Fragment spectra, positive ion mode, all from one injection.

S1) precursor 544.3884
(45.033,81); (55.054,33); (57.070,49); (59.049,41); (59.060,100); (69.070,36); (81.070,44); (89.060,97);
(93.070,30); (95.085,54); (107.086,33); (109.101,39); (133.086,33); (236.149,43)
Fragments with one fitting formula: 109.101 C8H13+, 107.086 C8H11+, 95.085 C7H11+, 93.070 C7H9+, 89.060 C4H9O2+, 81.070 C6H9+, 69.070 C5H9+, 59.060 C2H7N2+, 59.049 C3H7O+, 57.070 C4H9+, 55.054 C4H7+. No formula scored well. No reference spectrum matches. Observed at 815 s.

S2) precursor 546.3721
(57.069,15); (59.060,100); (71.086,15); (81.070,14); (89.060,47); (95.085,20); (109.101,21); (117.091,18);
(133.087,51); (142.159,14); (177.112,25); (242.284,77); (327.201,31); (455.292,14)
Fragments with one fitting formula: 142.159 C9H20N+, 117.091 C6H13O2+, 109.101 C8H13+, 95.085 C7H11+, 89.060 C4H9O2+, 81.070 C6H9+, 71.086 C5H11+, 59.060 C2H7N2+. No formula scored well. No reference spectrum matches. Observed at 809 s.

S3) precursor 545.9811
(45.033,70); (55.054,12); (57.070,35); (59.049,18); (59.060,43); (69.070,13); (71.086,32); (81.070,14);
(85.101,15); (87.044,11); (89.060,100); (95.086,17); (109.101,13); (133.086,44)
Fragments with one fitting formula: 109.101 C8H13+, 95.086 C7H11+, 89.060 C4H9O2+, 87.044 C4H7O2+, 85.101 C6H13+, 81.070 C6H9+, 71.086 C5H11+, 69.070 C5H9+, 59.060 C2H7N2+, 59.049 C3H7O+, 57.070 C4H9+, 55.054 C4H7+, 45.033 C2H5O+. No formula scored well. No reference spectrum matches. Observed at 849 s.

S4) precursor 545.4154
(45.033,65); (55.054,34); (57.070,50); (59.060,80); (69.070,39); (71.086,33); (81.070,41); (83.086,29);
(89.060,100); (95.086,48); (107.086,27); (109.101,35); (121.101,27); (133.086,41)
Tentative formulas, best first: C29H57N2O7+, score 0.68. If C29H57N2O7+: main product ions: 121.101 C9H13+, 109.101 C8H13+, 107.086 C8H11+, 95.086 C7H11+, 83.086 C6H11+, 81.070 C6H9+, 71.086 C5H11+, 69.070 C5H9+, 59.060 C2H7N2+, 57.070 C4H9+, 55.054 C4H7+, 45.033 C2H5O+. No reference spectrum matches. Observed at 822 s.

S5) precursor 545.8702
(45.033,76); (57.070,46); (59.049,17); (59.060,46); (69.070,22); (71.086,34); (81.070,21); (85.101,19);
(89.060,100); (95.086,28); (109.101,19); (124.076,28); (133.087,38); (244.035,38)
Fragments with one fitting formula: 124.076 C7H10NO+, 109.101 C8H13+, 95.086 C7H11+, 89.060 C4H9O2+, 85.101 C6H13+, 81.070 C6H9+, 71.086 C5H11+, 69.070 C5H9+, 59.060 C2H7N2+, 59.049 C3H7O+, 57.070 C4H9+, 45.033 C2H5O+. No formula scored well. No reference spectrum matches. Observed at 844 s.

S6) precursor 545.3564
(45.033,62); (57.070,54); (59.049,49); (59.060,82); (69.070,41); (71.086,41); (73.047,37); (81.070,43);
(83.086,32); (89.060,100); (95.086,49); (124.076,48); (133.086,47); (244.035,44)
Fragments with one fitting formula: 124.076 C7H10NO+, 95.086 C7H11+, 89.060 C4H9O2+, 83.086 C6H11+, 81.070 C6H9+, 71.086 C5H11+, 69.070 C5H9+, 59.060 C2H7N2+, 59.049 C3H7O+, 57.070 C4H9+, 45.033 C2H5O+. No formula scored well. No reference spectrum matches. Observed at 828 s.

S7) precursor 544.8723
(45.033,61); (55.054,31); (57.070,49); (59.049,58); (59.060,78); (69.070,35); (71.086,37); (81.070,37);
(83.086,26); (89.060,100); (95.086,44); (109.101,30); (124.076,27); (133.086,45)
Fragments with one fitting formula: 124.076 C7H10NO+, 109.101 C8H13+, 95.086 C7H11+, 89.060 C4H9O2+, 83.086 C6H11+, 81.070 C6H9+, 71.086 C5H11+, 69.070 C5H9+, 59.060 C2H7N2+, 59.049 C3H7O+, 57.070 C4H9+, 55.054 C4H7+, 45.033 C2H5O+. No formula scored well. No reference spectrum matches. Observed at 826 s.

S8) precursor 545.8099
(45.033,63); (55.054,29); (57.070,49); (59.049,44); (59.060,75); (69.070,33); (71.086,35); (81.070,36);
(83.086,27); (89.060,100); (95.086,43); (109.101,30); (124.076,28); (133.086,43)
Fragments with one fitting formula: 124.076 C7H10NO+, 109.101 C8H13+, 95.086 C7H11+, 89.060 C4H9O2+, 83.086 C6H11+, 81.070 C6H9+, 71.086 C5H11+, 69.070 C5H9+, 59.060 C2H7N2+, 59.049 C3H7O+, 57.070 C4H9+, 55.054 C4H7+, 45.033 C2H5O+. No formula scored well. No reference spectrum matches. Observed at 825 s.

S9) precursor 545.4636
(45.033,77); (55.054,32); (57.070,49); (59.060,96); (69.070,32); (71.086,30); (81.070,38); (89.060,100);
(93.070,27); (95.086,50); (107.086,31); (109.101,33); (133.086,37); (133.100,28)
Fragments with one fitting formula: 109.101 C8H13+, 107.086 C8H11+, 95.086 C7H11+, 93.070 C7H9+, 89.060 C4H9O2+, 81.070 C6H9+, 71.086 C5H11+, 69.070 C5H9+, 59.060 C2H7N2+, 57.070 C4H9+, 55.054 C4H7+, 45.033 C2H5O+. No formula scored well. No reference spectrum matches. Observed at 817 s.

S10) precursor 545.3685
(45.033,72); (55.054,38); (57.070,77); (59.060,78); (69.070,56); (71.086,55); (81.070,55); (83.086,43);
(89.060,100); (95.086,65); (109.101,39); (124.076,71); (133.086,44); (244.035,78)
Fragments with one fitting formula: 124.076 C7H10NO+, 109.101 C8H13+, 95.086 C7H11+, 89.060 C4H9O2+, 83.086 C6H11+, 81.070 C6H9+, 71.086 C5H11+, 69.070 C5H9+, 59.060 C2H7N2+, 57.070 C4H9+, 55.054 C4H7+, 45.033 C2H5O+. No formula scored well. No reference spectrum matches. Observed at 834 s.

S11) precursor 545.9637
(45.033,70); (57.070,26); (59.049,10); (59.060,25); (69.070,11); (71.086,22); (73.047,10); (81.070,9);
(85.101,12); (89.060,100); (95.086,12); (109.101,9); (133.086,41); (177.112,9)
Fragments with one fitting formula: 109.101 C8H13+, 95.086 C7H11+, 89.060 C4H9O2+, 85.101 C6H13+, 81.070 C6H9+, 71.086 C5H11+, 69.070 C5H9+, 59.060 C2H7N2+, 59.049 C3H7O+, 57.070 C4H9+, 45.033 C2H5O+. No formula scored well. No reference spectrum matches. Observed at 856 s.

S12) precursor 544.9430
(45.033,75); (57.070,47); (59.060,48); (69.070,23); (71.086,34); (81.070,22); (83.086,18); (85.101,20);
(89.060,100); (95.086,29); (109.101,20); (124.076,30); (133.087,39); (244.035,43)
Fragments with one fitting formula: 124.076 C7H10NO+, 109.101 C8H13+, 95.086 C7H11+, 89.060 C4H9O2+, 85.101 C6H13+, 83.086 C6H11+, 81.070 C6H9+, 71.086 C5H11+, 69.070 C5H9+, 59.060 C2H7N2+, 57.070 C4H9+, 45.033 C2H5O+. No formula scored well. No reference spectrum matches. Observed at 845 s.

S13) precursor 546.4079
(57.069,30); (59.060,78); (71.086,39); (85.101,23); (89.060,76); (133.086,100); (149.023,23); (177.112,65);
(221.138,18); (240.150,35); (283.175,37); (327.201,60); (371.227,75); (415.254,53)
Fragments with one fitting formula: 89.060 C4H9O2+, 85.101 C6H13+, 71.086 C5H11+, 59.060 C2H7N2+, 57.069 C4H9+. No formula scored well. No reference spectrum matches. Observed at 855 s.

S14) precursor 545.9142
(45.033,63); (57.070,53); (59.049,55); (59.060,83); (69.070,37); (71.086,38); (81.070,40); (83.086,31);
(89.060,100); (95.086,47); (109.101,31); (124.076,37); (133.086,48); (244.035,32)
Fragments with one fitting formula: 124.076 C7H10NO+, 109.101 C8H13+, 95.086 C7H11+, 89.060 C4H9O2+, 83.086 C6H11+, 81.070 C6H9+, 71.086 C5H11+, 69.070 C5H9+, 59.060 C2H7N2+, 59.049 C3H7O+, 57.070 C4H9+, 45.033 C2H5O+. No formula scored well. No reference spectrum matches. Observed at 827 s.

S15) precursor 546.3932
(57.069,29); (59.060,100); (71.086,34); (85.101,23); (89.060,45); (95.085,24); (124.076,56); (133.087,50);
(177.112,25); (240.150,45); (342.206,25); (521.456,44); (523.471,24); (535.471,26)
Fragments with one fitting formula: 124.076 C7H10NO+, 95.085 C7H11+, 89.060 C4H9O2+, 85.101 C6H13+, 71.086 C5H11+, 59.060 C2H7N2+, 57.069 C4H9+. No formula scored well. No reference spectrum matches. Observed at 834 s.

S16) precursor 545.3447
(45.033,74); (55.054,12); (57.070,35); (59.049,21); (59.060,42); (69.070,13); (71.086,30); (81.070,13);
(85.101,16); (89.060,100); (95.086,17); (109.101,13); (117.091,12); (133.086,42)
Fragments with one fitting formula: 117.091 C6H13O2+, 109.101 C8H13+, 95.086 C7H11+, 89.060 C4H9O2+, 85.101 C6H13+, 81.070 C6H9+, 71.086 C5H11+, 69.070 C5H9+, 59.060 C2H7N2+, 59.049 C3H7O+, 57.070 C4H9+, 55.054 C4H7+, 45.033 C2H5O+. Tentative formulas, best first: C30H50NaO7+, score 0.26. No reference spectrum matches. Observed at 850 s.

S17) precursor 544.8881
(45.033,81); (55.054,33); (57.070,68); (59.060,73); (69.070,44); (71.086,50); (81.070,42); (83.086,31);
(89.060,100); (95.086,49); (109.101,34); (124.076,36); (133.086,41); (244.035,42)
Fragments with one fitting formula: 124.076 C7H10NO+, 109.101 C8H13+, 95.086 C7H11+, 89.060 C4H9O2+, 83.086 C6H11+, 81.070 C6H9+, 71.086 C5H11+, 69.070 C5H9+, 59.060 C2H7N2+, 57.070 C4H9+, 55.054 C4H7+, 45.033 C2H5O+. No formula scored well. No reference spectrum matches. Observed at 836 s.

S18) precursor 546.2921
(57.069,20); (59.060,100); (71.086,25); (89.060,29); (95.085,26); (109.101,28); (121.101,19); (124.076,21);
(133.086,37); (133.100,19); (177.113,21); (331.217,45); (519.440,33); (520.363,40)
Ion formula probably C27H40N5O7+. This spectrum alone may not be enough to confirm it. Observed at 823 s.
Assigned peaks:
57.069 C4H9+
59.060 C2H7N2+
71.086 C5H11+
95.085 C7H11+
109.101 C8H13+
121.101 C9H13+
124.076 C7H10NO+
331.217 C23H27N2+

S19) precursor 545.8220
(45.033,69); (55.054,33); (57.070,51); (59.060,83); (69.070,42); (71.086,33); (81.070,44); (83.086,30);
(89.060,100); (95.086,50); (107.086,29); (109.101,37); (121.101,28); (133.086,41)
Fragments with one fitting formula: 121.101 C9H13+, 109.101 C8H13+, 107.086 C8H11+, 95.086 C7H11+, 89.060 C4H9O2+, 83.086 C6H11+, 81.070 C6H9+, 71.086 C5H11+, 69.070 C5H9+, 59.060 C2H7N2+, 57.070 C4H9+, 55.054 C4H7+, 45.033 C2H5O+. No formula scored well. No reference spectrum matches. Observed at 822 s.

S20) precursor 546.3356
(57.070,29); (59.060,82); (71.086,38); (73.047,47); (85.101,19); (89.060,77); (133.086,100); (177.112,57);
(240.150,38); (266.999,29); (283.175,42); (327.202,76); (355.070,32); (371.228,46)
Fragments with one fitting formula: 89.060 C4H9O2+, 85.101 C6H13+, 71.086 C5H11+, 59.060 C2H7N2+, 57.070 C4H9+. No formula scored well. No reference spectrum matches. Observed at 853 s.

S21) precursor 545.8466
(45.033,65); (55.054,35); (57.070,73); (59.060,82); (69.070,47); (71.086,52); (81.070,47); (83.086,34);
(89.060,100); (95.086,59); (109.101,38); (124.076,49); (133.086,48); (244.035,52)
Fragments with one fitting formula: 124.076 C7H10NO+, 109.101 C8H13+, 95.086 C7H11+, 89.060 C4H9O2+, 83.086 C6H11+, 81.070 C6H9+, 71.086 C5H11+, 69.070 C5H9+, 59.060 C2H7N2+, 57.070 C4H9+, 55.054 C4H7+, 45.033 C2H5O+. No formula scored well. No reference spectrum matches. Observed at 832 s.

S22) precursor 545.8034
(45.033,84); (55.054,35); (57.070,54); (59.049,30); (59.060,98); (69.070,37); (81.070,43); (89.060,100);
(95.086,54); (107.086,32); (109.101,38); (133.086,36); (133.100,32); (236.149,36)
Fragments with one fitting formula: 109.101 C8H13+, 107.086 C8H11+, 95.086 C7H11+, 89.060 C4H9O2+, 81.070 C6H9+, 69.070 C5H9+, 59.060 C2H7N2+, 59.049 C3H7O+, 57.070 C4H9+, 55.054 C4H7+, 45.033 C2H5O+. No formula scored well. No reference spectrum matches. Observed at 816 s.

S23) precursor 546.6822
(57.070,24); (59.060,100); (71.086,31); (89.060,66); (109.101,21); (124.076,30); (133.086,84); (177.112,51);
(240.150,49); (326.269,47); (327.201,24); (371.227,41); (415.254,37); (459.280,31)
Fragments with one fitting formula: 124.076 C7H10NO+, 109.101 C8H13+, 89.060 C4H9O2+, 71.086 C5H11+, 59.060 C2H7N2+, 57.070 C4H9+. No formula scored well. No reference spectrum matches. Observed at 846 s.

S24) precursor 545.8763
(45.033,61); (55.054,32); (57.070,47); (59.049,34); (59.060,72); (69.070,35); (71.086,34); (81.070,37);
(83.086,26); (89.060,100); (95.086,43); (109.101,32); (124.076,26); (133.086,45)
Fragments with one fitting formula: 124.076 C7H10NO+, 109.101 C8H13+, 95.086 C7H11+, 89.060 C4H9O2+, 83.086 C6H11+, 81.070 C6H9+, 71.086 C5H11+, 69.070 C5H9+, 59.060 C2H7N2+, 59.049 C3H7O+, 57.070 C4H9+, 55.054 C4H7+, 45.033 C2H5O+. No formula scored well. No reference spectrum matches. Observed at 824 s.

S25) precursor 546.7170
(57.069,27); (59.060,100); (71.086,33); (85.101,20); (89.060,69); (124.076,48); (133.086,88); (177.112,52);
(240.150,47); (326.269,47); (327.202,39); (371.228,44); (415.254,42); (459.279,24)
Fragments with one fitting formula: 124.076 C7H10NO+, 89.060 C4H9O2+, 85.101 C6H13+, 71.086 C5H11+, 59.060 C2H7N2+, 57.069 C4H9+. No formula scored well. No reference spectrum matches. Observed at 844 s.

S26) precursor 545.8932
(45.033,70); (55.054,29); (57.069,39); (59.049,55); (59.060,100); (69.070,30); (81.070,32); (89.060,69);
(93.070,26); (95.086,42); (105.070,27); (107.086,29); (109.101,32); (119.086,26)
Fragments with one fitting formula: 119.086 C9H11+, 109.101 C8H13+, 107.086 C8H11+, 105.070 C8H9+, 95.086 C7H11+, 93.070 C7H9+, 89.060 C4H9O2+, 81.070 C6H9+, 69.070 C5H9+, 59.060 C2H7N2+, 59.049 C3H7O+, 57.069 C4H9+, 55.054 C4H7+. No formula scored well. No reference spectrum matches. Observed at 809 s.

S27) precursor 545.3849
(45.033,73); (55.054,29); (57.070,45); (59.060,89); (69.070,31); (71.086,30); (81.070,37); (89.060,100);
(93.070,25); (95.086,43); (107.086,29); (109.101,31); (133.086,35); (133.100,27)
Fragments with one fitting formula: 109.101 C8H13+, 107.086 C8H11+, 95.086 C7H11+, 93.070 C7H9+, 89.060 C4H9O2+, 81.070 C6H9+, 71.086 C5H11+, 69.070 C5H9+, 59.060 C2H7N2+, 57.070 C4H9+, 55.054 C4H7+, 45.033 C2H5O+. No formula scored well. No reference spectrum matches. Observed at 818 s.

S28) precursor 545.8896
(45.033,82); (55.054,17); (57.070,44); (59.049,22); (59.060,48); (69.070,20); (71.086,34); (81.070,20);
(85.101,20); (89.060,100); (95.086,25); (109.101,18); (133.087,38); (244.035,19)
Fragments with one fitting formula: 109.101 C8H13+, 95.086 C7H11+, 89.060 C4H9O2+, 85.101 C6H13+, 81.070 C6H9+, 71.086 C5H11+, 69.070 C5H9+, 59.060 C2H7N2+, 59.049 C3H7O+, 57.070 C4H9+, 55.054 C4H7+, 45.033 C2H5O+. No formula scored well. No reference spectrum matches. Observed at 842 s.

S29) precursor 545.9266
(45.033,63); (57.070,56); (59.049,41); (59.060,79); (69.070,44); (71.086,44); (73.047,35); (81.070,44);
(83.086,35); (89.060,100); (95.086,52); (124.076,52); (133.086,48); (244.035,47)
Fragments with one fitting formula: 124.076 C7H10NO+, 95.086 C7H11+, 89.060 C4H9O2+, 83.086 C6H11+, 81.070 C6H9+, 71.086 C5H11+, 69.070 C5H9+, 59.060 C2H7N2+, 59.049 C3H7O+, 57.070 C4H9+, 45.033 C2H5O+. No formula scored well. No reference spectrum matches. Observed at 829 s.

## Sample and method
Organism listed for the study: Water
Study design: Inter-laboratory trial for non-target analysis of passive sampler extracts from a drinking water treatment plant. Extracts from source river water and treated drinking water (2 or 4 day exposure), a procedural blank and internal standards were analysed by many laboratories with a pre-defined and an in-house LC-HRMS method.
Material: river water passive sampler extract
Method: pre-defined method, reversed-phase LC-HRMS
